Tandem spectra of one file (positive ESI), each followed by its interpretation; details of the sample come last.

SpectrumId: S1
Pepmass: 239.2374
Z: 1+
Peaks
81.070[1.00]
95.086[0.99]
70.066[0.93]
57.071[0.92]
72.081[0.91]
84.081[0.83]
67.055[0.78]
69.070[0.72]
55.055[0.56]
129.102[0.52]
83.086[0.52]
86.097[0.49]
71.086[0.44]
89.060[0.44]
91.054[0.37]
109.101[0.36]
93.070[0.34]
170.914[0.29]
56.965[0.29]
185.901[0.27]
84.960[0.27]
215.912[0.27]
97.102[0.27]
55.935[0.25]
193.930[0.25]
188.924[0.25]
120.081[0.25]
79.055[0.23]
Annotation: Fragments with one fitting formula: 109.101 C8H13+, 97.102 C7H13+, 95.086 C7H11+, 83.086 C6H11+, 81.070 C6H9+, 71.086 C5H11+, 69.070 C5H9+, 67.055 C5H7+, 57.071 C4H9+, 55.055 C4H7+. Formula: undetermined. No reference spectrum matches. Retention time: 96 s.

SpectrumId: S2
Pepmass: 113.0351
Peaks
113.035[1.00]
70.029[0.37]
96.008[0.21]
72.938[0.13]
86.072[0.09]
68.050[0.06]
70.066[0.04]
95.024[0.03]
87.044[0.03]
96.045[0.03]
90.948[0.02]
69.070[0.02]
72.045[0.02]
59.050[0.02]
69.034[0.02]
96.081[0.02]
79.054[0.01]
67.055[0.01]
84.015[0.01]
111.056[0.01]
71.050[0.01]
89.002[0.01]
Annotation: Tentatively Uracil, O=c1cc[nH]c(=O)[nH]1 or a related isomer (C4H4N2O2, [M+H]+). Class: Diazines. Retention time: 104 s.
Candidates for C4H4N2O2 [M+H]+, with the chance of each: 41% Uracil, O=c1cc[nH]c(=O)[nH]1; 59% not listed
Peak formulas, by exact mass: 113.035 C4H5N2O2+ precursor; 96.008 C4H2NO2+ loss of NH3; 95.024 C4H3N2O+ loss of H2O; 70.029 C3H4NO+ loss of HNCO

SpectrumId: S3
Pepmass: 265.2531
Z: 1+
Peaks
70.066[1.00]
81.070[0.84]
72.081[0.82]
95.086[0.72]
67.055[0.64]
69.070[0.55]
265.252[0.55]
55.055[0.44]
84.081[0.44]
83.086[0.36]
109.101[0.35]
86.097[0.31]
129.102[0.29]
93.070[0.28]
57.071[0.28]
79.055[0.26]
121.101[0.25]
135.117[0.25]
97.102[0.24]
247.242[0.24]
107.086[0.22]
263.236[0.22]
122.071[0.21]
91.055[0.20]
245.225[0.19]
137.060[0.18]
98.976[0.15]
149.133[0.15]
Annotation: Losses from the precursor: H2O to 247.242. Fragments with one fitting formula: 149.133 C11H17+, 135.117 C10H15+, 121.101 C9H13+, 109.101 C8H13+, 107.086 C8H11+, 97.102 C7H13+, 95.086 C7H11+, 93.070 C7H9+, 83.086 C6H11+, 81.070 C6H9+, 79.055 C6H7+, 69.070 C5H9+, 67.055 C5H7+, 57.071 C4H9+, 55.055 C4H7+. Formula: undetermined. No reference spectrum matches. Retention time: 100 s.

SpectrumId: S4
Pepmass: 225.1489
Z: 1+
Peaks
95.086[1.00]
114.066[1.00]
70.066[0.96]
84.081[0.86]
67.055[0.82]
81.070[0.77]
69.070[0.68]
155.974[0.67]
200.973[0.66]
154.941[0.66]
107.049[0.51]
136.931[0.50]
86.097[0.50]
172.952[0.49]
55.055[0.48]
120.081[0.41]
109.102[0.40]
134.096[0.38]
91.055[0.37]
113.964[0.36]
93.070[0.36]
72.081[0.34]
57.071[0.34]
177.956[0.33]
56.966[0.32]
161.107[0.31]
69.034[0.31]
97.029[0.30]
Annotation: Fragments with one fitting formula: 109.102 C8H13+, 95.086 C7H11+, 93.070 C7H9+, 91.055 C7H7+, 86.097 C5H12N+, 81.070 C6H9+, 72.081 C4H10N+, 69.070 C5H9+, 69.034 C4H5O+, 67.055 C5H7+, 57.071 C4H9+, 55.055 C4H7+. Commonly read as 91.055 (benzyl or tropylium), 86.097 (leucine or isoleucine immonium), though other structures fit. Formula: undetermined. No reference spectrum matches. Retention time: 95 s.

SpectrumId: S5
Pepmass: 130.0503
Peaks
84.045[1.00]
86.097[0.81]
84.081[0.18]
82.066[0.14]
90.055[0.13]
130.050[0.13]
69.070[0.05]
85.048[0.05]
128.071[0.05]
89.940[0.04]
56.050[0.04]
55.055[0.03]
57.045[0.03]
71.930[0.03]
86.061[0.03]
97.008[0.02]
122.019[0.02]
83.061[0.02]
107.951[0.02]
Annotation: [M+H]+ of C5H7NO3; probably Pyroglutamic acid, O=C1CCC(C(=O)O)N1 or a near isomer. Class: Carboxylic acids and derivatives. Retention time: 105 s.
Candidates for C5H7NO3 [M+H]+, with the chance of each: 39% Pyroglutamic acid, O=C1CCC(C(=O)O)N1; 3% 4-hydroxy-2,3-dihydro-1H-pyrrole-2-carboxylic acid, O=C(O)C1CC(O)=CN1; 58% not listed
Peak formulas, by exact mass: 130.050 C5H8NO3+ precursor; 84.045 C4H6NO+ loss of CH2O2; 56.050 C3H6N+ loss of C2H2O3

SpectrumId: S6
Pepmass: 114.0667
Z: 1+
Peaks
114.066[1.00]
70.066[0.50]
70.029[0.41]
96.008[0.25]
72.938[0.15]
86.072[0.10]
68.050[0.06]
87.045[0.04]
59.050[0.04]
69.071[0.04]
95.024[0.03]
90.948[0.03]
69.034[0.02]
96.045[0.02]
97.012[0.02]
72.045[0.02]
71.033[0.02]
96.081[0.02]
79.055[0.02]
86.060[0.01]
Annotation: Ion formula probably C4H8N3O+. Retention time: 97 s.

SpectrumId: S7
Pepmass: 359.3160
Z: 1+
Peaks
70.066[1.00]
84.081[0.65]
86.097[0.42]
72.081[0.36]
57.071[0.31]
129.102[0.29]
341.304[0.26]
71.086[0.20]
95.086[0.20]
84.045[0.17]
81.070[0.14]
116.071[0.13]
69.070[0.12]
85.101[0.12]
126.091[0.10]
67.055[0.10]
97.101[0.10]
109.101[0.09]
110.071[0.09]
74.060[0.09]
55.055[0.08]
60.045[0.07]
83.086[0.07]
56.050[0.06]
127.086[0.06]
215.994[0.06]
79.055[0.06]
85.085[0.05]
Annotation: Fragments with one fitting formula: 116.071 C5H10NO2+, 110.071 C5H8N3+, 109.101 C8H13+, 97.101 C7H13+, 95.086 C7H11+, 86.097 C5H12N+, 85.101 C6H13+, 84.081 C5H10N+, 84.045 C4H6NO+, 83.086 C6H11+, 81.070 C6H9+, 79.055 C6H7+, 74.060 C3H8NO+, 72.081 C4H10N+, 71.086 C5H11+, 70.066 C4H8N+, 69.070 C5H9+, 67.055 C5H7+, 60.045 C2H6NO+, 57.071 C4H9+, 56.050 C3H6N+, 55.055 C4H7+. Commonly read as 86.097 (leucine or isoleucine immonium), 84.081 (lysine or pipecolate immonium), 84.045 (glutamate or glutamine fragment), though other structures fit. Formula: undetermined. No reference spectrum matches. Retention time: 94 s.

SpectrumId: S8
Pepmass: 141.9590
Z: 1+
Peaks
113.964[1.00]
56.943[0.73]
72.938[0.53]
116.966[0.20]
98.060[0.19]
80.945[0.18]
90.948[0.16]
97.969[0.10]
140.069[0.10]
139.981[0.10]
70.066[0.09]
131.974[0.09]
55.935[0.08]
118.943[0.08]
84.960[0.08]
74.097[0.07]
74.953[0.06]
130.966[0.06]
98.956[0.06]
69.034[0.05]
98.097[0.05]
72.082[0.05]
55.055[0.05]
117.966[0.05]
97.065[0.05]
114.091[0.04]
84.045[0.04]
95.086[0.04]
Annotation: Likely iron adduct ion: FeC3H4NO2+. Retention time: 99 s.

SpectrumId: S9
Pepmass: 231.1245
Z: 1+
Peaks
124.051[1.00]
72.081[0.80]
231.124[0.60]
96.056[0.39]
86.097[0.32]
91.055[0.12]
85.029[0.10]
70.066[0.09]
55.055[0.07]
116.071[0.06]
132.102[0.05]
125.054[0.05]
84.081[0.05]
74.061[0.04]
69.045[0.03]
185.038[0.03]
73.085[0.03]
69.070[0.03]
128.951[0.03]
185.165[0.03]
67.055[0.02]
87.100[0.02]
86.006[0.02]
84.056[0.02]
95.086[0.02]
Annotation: Fragments with one fitting formula: 124.051 C5H6N3O+, 86.097 C5H12N+, 85.029 C4H5O2+, 72.081 C4H10N+, 70.066 C4H8N+, 55.055 C4H7+. Commonly read as 86.097 (leucine or isoleucine immonium), though other structures fit. Candidate ion formulas, none certain: C12H15N4O+, score 0.38. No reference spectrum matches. Retention time: 105 s.

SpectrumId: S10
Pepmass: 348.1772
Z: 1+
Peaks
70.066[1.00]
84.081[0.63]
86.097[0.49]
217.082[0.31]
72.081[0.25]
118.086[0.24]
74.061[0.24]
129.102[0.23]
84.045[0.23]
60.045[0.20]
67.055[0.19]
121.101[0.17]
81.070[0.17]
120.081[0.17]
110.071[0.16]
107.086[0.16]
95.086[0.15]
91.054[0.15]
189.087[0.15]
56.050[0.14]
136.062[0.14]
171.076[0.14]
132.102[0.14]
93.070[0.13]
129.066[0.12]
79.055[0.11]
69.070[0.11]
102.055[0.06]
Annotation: C14H26N3O7+; most likely C14H25N3O7 as [M+H]+. No structure assigned. Retention time: 104 s.
Candidates for C14H25N3O7 [M+H]+, with the chance of each: 8% Thr-Asp-Leu, CC(C)CC(NC(=O)C(CC(=O)O)NC(=O)C(N)C(C)O)C(=O)O; 5% Thr-Asp-Ile, CCC(C)C(NC(=O)C(CC(=O)O)NC(=O)C(N)C(C)O)C(=O)O; 5% Ser-Glu-Leu, CC(C)CC(NC(=O)C(CCC(=O)O)NC(=O)C(N)CO)C(=O)O; 82% not listed
Peak formulas, by exact mass: 217.082 C8H13N2O5+; 189.087 C7H13N2O4+; 171.076 C7H11N2O3+; 136.062 C4H10NO4+; 132.102 C6H14NO2+; 129.102 C6H13N2O+; 129.066 C5H9N2O2+; 121.101 C9H13+; 120.081 C8H10N+; 118.086 C5H12NO2+; 110.071 C5H8N3+; 107.086 C8H11+; 102.055 C4H8NO2+; 95.086 C7H11+; 93.070 C7H9+; 91.054 C7H7+; 86.097 C5H12N+; 84.081 C5H10N+; 84.045 C4H6NO+; 81.070 C6H9+; 79.055 C6H7+; 74.061 C3H8NO+; 72.081 C4H10N+; 70.066 C4H8N+; 69.070 C5H9+; 67.055 C5H7+; 60.045 C2H6NO+; 56.050 C3H6N+

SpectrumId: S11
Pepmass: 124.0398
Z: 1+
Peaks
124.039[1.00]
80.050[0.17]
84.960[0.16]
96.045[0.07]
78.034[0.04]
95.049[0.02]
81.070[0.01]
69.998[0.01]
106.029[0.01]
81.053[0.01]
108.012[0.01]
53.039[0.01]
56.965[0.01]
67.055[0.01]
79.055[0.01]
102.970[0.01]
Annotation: [M+H]+ of C6H5NO2; probably nicotinic acid, O=C(O)c1cccnc1 or a near isomer. Class: Pyridines and derivatives. Retention time: 103 s.
Candidates for C6H5NO2 [M+H]+, with the chance of each: 46% nicotinic acid, O=C(O)c1cccnc1; 54% not listed
Peak formulas, by exact mass: 124.039 C6H6NO2+ precursor; 106.029 C6H4NO+ loss of H2O; 96.045 C5H6NO+ loss of CO; 80.050 C5H6N+ loss of CO2; 78.034 C5H4N+ loss of CH2O2

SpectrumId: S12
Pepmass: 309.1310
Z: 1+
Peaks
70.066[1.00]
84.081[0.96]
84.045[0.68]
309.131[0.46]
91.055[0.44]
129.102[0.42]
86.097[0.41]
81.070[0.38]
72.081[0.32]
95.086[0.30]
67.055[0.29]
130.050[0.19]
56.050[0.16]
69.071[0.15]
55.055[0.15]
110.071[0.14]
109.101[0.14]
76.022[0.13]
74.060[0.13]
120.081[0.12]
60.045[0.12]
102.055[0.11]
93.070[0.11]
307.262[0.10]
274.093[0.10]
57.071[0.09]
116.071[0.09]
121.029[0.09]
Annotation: Ion formula probably C12H17N6O4+. This ion alone may not settle the call. Retention time: 102 s.
Peak formulas, by exact mass: 309.131 C12H17N6O4+ precursor; 274.093 C12H12N5O3+ loss of H2O + NH3; 130.050 C5H8NO3+; 129.102 C6H13N2O+; 121.029 C7H5O2+; 120.081 C8H10N+; 116.071 C5H10NO2+; 110.071 C5H8N3+; 109.101 C8H13+; 102.055 C4H8NO2+; 95.086 C7H11+; 93.070 C7H9+; 91.055 C7H7+; 86.097 C5H12N+; 84.081 C5H10N+; 84.045 C4H6NO+; 81.070 C6H9+; 74.060 C3H8NO+; 72.081 C4H10N+; 70.066 C4H8N+; 69.071 C5H9+; 67.055 C5H7+; 60.045 C2H6NO+; 57.071 C4H9+; 56.050 C3H6N+; 55.055 C4H7+

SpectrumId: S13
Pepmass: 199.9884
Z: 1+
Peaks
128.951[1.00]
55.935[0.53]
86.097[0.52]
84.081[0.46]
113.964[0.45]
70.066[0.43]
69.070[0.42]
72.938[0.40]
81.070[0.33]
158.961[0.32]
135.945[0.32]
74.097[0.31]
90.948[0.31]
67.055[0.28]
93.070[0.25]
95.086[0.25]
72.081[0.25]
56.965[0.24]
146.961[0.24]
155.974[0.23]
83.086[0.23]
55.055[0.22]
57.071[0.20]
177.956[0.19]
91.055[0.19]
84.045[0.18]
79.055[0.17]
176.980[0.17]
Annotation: Reads as inorganic or metal-containing ion. Retention time: 96 s.

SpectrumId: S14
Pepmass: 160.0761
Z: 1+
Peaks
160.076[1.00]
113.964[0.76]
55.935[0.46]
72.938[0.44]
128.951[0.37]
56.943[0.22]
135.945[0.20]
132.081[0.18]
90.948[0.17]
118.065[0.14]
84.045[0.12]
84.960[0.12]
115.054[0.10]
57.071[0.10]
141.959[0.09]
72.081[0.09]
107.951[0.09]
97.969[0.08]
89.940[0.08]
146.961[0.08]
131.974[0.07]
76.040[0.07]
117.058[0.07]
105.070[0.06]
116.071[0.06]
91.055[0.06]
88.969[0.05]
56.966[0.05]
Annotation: Ion formula C10H10NO+; adduct and structure open. This ion alone may not settle the call. Much of the strong signal is not assigned to this ion. Retention time: 93 s.

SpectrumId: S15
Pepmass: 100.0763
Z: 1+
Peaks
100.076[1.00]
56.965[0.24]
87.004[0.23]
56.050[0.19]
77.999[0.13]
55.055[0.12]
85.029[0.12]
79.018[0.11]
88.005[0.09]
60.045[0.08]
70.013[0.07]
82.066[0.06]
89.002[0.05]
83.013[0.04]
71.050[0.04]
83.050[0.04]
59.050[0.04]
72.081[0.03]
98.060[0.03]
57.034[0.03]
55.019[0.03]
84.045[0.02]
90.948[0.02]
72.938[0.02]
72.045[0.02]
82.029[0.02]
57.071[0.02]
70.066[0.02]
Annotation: C5H10NO+; most likely C5H9NO as [M+H]+. No structure assigned. Retention time: 106 s.

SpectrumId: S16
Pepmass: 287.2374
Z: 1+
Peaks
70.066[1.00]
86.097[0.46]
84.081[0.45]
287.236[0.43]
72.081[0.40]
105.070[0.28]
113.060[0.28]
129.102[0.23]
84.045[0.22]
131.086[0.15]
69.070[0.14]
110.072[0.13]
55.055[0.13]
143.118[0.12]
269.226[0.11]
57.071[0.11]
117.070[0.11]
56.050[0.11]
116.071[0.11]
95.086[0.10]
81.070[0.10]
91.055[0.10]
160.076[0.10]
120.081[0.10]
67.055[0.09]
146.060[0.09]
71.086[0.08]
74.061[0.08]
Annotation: Fragments with one fitting formula: 131.086 C10H11+, 117.070 C9H9+, 105.070 C8H9+, 95.086 C7H11+, 91.055 C7H7+, 86.097 C5H12N+, 84.081 C5H10N+, 84.045 C4H6NO+, 81.070 C6H9+, 74.061 C3H8NO+, 72.081 C4H10N+, 71.086 C5H11+, 70.066 C4H8N+, 69.070 C5H9+, 67.055 C5H7+, 57.071 C4H9+, 56.050 C3H6N+, 55.055 C4H7+. Commonly read as 86.097 (leucine or isoleucine immonium), 84.081 (lysine or pipecolate immonium), 84.045 (glutamate or glutamine fragment), though other structures fit. Formula: undetermined. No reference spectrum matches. Retention time: 99 s.

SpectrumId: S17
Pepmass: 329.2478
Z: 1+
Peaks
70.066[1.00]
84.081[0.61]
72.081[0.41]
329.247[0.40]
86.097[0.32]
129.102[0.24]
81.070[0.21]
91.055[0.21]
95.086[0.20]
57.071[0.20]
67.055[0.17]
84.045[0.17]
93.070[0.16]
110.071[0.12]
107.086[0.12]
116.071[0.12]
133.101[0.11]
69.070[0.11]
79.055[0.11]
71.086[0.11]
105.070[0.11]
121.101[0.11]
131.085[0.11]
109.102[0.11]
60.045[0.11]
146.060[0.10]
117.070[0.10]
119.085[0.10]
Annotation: Fragments with one fitting formula: 133.101 C10H13+, 131.085 C10H11+, 121.101 C9H13+, 119.085 C9H11+, 117.070 C9H9+, 116.071 C5H10NO2+, 110.071 C5H8N3+, 109.102 C8H13+, 107.086 C8H11+, 105.070 C8H9+, 95.086 C7H11+, 93.070 C7H9+, 91.055 C7H7+, 86.097 C5H12N+, 84.081 C5H10N+, 84.045 C4H6NO+, 81.070 C6H9+, 79.055 C6H7+, 72.081 C4H10N+, 71.086 C5H11+, 70.066 C4H8N+, 69.070 C5H9+, 67.055 C5H7+, 60.045 C2H6NO+, 57.071 C4H9+. Commonly read as 91.055 (benzyl or tropylium), 86.097 (leucine or isoleucine immonium), 84.081 (lysine or pipecolate immonium), though other structures fit. Formula: undetermined. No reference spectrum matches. Retention time: 94 s.

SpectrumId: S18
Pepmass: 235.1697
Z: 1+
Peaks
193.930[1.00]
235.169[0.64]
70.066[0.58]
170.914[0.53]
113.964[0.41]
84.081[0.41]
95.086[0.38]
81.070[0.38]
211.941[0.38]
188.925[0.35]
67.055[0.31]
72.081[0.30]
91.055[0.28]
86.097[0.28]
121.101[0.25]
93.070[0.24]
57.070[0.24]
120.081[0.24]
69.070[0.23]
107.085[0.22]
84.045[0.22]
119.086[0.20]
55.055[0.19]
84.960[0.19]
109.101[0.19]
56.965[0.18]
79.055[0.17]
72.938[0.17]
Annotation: Fragments with one fitting formula: 121.101 C9H13+, 119.086 C9H11+, 109.101 C8H13+, 107.085 C8H11+, 95.086 C7H11+, 93.070 C7H9+, 91.055 C7H7+, 86.097 C5H12N+, 84.081 C5H10N+, 81.070 C6H9+, 79.055 C6H7+, 72.081 C4H10N+, 70.066 C4H8N+, 69.070 C5H9+, 67.055 C5H7+, 57.070 C4H9+, 55.055 C4H7+. Commonly read as 91.055 (benzyl or tropylium), 86.097 (leucine or isoleucine immonium), 84.081 (lysine or pipecolate immonium), though other structures fit. Formula: undetermined. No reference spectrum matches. Retention time: 107 s.

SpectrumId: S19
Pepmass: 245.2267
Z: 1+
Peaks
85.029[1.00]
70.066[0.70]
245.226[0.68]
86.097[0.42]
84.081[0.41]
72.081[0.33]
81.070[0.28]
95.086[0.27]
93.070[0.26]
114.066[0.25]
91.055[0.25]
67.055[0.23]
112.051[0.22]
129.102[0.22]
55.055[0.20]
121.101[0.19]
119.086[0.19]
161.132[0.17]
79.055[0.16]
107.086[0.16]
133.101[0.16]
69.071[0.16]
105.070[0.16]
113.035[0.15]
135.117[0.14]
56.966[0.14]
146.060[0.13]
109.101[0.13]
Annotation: Fragments with one fitting formula: 161.132 C12H17+, 135.117 C10H15+, 133.101 C10H13+, 121.101 C9H13+, 119.086 C9H11+, 109.101 C8H13+, 107.086 C8H11+, 105.070 C8H9+, 95.086 C7H11+, 93.070 C7H9+, 91.055 C7H7+, 81.070 C6H9+, 79.055 C6H7+, 69.071 C5H9+, 67.055 C5H7+, 55.055 C4H7+. Commonly read as 91.055 (benzyl or tropylium), though other structures fit. Formula: undetermined. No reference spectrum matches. Retention time: 107 s.

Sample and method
Organism or sample type: Mus musculus
Acquired on: Q Exactive Plus
Study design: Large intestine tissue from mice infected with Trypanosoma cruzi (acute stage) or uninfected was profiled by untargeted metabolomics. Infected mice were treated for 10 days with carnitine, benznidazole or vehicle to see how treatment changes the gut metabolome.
Sample metadata: treatment: benznidazole; material: large intestine tissue; time: 10 days of treatment; intestine segment position: A; health: acute Chagas disease (T. cruzi infected)
Study: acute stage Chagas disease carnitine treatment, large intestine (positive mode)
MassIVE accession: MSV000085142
